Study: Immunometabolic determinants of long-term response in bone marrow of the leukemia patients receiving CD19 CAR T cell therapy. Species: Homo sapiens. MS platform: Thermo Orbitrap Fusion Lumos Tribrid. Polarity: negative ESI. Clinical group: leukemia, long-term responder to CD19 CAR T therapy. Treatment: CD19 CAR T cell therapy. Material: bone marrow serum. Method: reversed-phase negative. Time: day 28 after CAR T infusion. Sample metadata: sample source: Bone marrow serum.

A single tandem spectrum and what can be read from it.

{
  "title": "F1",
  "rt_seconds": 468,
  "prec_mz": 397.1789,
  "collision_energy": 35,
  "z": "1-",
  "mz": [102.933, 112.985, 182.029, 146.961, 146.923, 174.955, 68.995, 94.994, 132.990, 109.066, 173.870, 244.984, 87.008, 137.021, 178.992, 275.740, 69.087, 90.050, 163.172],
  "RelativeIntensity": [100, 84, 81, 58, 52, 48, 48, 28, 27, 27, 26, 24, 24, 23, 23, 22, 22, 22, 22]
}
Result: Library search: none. Formula: undetermined.
